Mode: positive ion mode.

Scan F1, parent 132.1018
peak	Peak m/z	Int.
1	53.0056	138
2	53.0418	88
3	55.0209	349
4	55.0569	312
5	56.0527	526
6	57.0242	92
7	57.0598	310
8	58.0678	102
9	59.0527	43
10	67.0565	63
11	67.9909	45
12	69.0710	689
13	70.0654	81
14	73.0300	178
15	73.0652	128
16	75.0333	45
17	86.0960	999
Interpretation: Ion formula probably C6H14NO2+. The call may need more than this one scan. Much of the strong signal is not assigned to this ion. RT = 1.6 min

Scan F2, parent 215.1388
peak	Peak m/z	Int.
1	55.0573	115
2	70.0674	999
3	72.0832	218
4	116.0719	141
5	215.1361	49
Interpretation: Ion formula probably C10H19N2O3+. The call may need more than this one scan. Much of the strong signal is not assigned to this ion. RT = 1.6 min

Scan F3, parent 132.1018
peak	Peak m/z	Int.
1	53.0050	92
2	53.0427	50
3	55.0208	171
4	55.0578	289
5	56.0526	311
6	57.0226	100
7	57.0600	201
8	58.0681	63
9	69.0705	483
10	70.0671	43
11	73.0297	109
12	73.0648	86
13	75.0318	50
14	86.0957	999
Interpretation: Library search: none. No confident formula. Mass differences fit CH2O2 to 86.0957, C3H9N to 73.0297. Low-mass fragments fit 86.0957 C5H12N+, 73.0297 C3H5O2+, 69.0705 C5H9+. Often a marker: 86.0957 (leucine or isoleucine immonium); isomers are possible. RT = 1.7 min

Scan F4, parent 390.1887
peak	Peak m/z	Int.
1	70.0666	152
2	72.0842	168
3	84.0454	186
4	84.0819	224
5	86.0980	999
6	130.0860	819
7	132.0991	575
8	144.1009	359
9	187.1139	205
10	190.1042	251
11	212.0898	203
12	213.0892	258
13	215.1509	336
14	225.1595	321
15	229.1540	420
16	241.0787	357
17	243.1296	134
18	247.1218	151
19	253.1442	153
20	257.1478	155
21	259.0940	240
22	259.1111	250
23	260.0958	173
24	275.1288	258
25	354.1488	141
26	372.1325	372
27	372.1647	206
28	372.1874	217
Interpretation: Ion formula probably C16H28N3O8+. A better scan would help confirm this. RT = 1.7 min

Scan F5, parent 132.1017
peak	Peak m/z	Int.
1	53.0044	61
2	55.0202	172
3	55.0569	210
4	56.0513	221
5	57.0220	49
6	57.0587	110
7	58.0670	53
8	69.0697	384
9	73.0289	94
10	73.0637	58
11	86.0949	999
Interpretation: Ion formula probably C6H14NO2+. The call may need more than this one scan. RT = 1.7 min

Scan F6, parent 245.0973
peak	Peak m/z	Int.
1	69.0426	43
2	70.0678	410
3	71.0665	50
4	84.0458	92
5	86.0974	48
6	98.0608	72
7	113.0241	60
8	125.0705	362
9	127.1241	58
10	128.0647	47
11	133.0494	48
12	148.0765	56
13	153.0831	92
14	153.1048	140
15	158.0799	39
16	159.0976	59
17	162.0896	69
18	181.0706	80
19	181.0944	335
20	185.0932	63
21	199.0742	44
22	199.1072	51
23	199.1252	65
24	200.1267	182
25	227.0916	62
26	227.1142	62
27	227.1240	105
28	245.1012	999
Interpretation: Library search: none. No confident formula. Mass differences fit C3H2O3 to 159.0976. Low-mass fragments fit 127.1241 C7H15N2+, 113.0241 C5H5O3+, 98.0608 C5H8NO+, 86.0974 C5H12N+. RT = 1.7 min

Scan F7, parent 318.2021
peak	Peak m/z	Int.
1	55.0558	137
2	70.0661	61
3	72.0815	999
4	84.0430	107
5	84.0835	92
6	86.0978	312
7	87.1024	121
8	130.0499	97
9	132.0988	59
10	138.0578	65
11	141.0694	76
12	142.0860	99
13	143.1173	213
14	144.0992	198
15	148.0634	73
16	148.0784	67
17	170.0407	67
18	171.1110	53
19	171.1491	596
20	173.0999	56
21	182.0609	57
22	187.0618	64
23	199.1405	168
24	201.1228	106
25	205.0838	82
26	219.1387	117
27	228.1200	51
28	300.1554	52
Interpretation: Ion formula probably C14H28N3O5+. The call may need more than this one scan. RT = 1.7 min.
Peaks: m/z 70.0661 C4H8N+; m/z 72.0815 C4H10N+; m/z 130.0499 C5H8NO3+; m/z 141.0694 C11H9+; m/z 142.0860 C7H12NO2+; m/z 143.1173 C7H15N2O+; m/z 171.1491 C9H19N2O+; m/z 201.1228 C9H17N2O3+

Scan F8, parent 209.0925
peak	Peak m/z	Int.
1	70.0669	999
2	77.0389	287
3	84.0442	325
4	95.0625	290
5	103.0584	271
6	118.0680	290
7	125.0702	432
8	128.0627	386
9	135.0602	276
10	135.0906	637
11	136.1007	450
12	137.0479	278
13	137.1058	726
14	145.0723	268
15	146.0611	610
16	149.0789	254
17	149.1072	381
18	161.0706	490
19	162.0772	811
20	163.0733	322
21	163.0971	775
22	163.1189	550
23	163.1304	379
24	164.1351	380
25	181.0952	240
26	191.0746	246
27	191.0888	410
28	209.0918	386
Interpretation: Ion formula probably C10H13N2O3+. This ion alone may not settle the call. RT = 1.7 min

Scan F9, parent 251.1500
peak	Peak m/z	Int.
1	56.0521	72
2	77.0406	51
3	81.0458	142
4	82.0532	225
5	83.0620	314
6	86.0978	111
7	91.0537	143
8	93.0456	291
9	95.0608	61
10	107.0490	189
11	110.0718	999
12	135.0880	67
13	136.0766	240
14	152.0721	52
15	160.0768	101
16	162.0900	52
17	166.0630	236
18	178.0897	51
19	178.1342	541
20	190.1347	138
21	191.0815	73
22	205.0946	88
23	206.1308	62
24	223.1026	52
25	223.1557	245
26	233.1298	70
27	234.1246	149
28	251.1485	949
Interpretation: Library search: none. No confident formula. Mass differences fit NH3 to 234.1246, CO to 223.1557. Low-mass fragments fit 136.0766 C8H10NO+, 95.0608 C5H7N2+, 91.0537 C7H7+, 81.0458 C4H5N2+. Often a marker: 136.0766 (tyrosine immonium); isomers are possible. RT = 1.7 min

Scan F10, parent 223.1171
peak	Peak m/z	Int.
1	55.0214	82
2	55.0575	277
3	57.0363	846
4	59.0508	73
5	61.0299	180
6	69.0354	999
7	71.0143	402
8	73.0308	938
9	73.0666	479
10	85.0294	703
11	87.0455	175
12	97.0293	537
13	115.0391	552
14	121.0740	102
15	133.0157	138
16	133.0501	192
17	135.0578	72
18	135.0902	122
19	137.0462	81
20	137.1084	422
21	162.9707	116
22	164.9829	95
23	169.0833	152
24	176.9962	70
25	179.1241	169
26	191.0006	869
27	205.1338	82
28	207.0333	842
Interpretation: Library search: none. No confident formula. RT = 1.7 min

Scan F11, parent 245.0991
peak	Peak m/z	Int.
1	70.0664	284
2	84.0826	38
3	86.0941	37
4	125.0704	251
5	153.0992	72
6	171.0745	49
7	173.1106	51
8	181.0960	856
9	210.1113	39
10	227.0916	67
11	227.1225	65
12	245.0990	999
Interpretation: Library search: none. No confident formula. RT = 1.7 min

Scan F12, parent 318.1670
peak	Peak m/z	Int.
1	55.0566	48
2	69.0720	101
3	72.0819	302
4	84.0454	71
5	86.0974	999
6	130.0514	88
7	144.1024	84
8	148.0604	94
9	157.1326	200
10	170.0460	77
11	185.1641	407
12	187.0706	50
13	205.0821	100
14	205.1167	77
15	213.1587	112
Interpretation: Ion C13H24N3O6+, likely [M+H]+ of C13H23N3O6; structure open. A better scan would help confirm this. RT = 1.7 min.
Peaks: m/z 72.0819 C4H10N+; m/z 84.0454 C4H6NO+; m/z 86.0974 C5H12N+; m/z 144.1024 C7H14NO2+; m/z 148.0604 C5H10NO4+; m/z 170.0460 C7H8NO4+; m/z 185.1641 C10H21N2O+; m/z 187.0706 C7H11N2O4+; m/z 205.0821 C7H13N2O5+; m/z 213.1587 C11H21N2O2+

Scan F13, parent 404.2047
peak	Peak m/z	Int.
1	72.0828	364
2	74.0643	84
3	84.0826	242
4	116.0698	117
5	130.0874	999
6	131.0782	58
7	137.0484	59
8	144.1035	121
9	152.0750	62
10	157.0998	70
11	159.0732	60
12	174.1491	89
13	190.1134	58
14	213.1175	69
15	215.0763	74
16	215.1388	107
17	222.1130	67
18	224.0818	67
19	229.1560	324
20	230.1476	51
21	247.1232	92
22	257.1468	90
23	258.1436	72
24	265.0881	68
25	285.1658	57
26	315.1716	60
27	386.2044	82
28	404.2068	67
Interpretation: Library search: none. No confident formula. Low-mass fragments fit 130.0874 C6H12NO2+, 116.0698 C5H10NO2+. RT = 1.7 min

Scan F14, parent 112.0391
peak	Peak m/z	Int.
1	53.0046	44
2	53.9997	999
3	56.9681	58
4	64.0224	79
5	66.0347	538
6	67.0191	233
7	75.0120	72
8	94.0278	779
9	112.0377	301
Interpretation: Ion C5H6NO2+, likely [M+H]+ of C5H5NO2; structure open. RT = 1.8 min.
Peaks: m/z 66.0347 C4H4N+ (loss of CH2O2); m/z 67.0191 C4H3O+ (loss of CH3NO); m/z 94.0278 C5H4NO+ (loss of H2O)

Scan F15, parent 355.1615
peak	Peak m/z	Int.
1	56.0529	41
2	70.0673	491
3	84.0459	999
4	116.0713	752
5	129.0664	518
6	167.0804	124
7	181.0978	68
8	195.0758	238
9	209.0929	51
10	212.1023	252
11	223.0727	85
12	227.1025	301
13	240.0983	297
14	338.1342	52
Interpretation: Ion C15H23N4O6+, likely [M+H]+ of C15H22N4O6; structure open. Class: Polypeptides. RT = 1.8 min.
Candidates for C15H22N4O6 [M+H]+, with the chance of each: NC(=O)CCC(NC(=O)C1CCC(=O)N1)C(=O)N1CCCC1C(=O)O (in silico): 0.22; something else: 0.78
Peaks: m/z 116.0713 C5H10NO2+; m/z 129.0664 C5H9N2O2+; m/z 181.0978 C9H13N2O2+; m/z 195.0758 C9H11N2O3+; m/z 209.0929 C10H13N2O3+; m/z 212.1023 C9H14N3O3+; m/z 223.0727 C10H11N2O4+; m/z 227.1025 C10H15N2O4+; m/z 240.0983 C10H14N3O4+; m/z 338.1342 C15H20N3O6+ (loss of NH3)

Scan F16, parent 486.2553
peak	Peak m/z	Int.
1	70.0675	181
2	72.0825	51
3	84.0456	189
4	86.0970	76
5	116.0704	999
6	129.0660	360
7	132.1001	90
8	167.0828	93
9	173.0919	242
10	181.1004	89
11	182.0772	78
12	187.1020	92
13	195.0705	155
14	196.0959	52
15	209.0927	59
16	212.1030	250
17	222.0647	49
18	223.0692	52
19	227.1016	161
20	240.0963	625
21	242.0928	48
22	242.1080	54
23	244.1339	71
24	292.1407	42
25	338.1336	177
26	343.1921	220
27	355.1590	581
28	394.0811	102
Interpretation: Ion C21H36N5O8+, likely [M+H]+ of C21H35N5O8; structure open. A better scan would help confirm this. RT = 1.8 min.
Peaks: m/z 84.0456 C4H6NO+; m/z 86.0970 C5H12N+; m/z 116.0704 C5H10NO2+; m/z 129.0660 C5H9N2O2+; m/z 167.0828 C8H11N2O2+; m/z 173.0919 C7H13N2O3+; m/z 181.1004 C14H13+; m/z 182.0772 C4H12N3O5+; m/z 209.0927 C10H13N2O3+; m/z 212.1030 C9H14N3O3+; m/z 242.0928 C13H12N3O2+; m/z 244.1339 C15H18NO2+; m/z 338.1336 C15H20N3O6+

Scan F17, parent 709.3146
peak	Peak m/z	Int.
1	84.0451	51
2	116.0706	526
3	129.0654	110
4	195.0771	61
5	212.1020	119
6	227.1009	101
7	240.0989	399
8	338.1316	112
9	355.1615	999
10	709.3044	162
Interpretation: Ion formula probably C30H45N8O12+. This ion alone may not settle the call. RT = 1.8 min.
Peaks: m/z 84.0451 C4H6NO+; m/z 116.0706 C5H10NO2+; m/z 129.0654 C5H9N2O2+; m/z 195.0771 C9H11N2O3+

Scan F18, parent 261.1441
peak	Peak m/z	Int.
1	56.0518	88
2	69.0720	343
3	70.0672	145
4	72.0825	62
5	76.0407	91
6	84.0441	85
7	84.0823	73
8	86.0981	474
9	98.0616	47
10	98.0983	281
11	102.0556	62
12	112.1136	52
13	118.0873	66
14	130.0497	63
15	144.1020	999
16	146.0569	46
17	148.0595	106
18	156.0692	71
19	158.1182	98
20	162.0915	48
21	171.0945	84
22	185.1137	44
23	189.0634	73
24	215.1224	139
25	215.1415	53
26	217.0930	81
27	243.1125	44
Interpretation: Composition C11H21N2O5+; not identified further. A better scan would help confirm this. RT = 1.8 min

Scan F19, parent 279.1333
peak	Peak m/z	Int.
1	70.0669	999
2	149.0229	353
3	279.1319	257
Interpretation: Composition C14H19N2O4+; not identified further. A better scan would help confirm this. Much of the strong signal is not assigned to this ion. RT = 1.8 min

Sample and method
Source given for the study: vinegar
Instrument: Agilent 5977B,  TripleTOF5600
This injection: material: commercial vinegar
Data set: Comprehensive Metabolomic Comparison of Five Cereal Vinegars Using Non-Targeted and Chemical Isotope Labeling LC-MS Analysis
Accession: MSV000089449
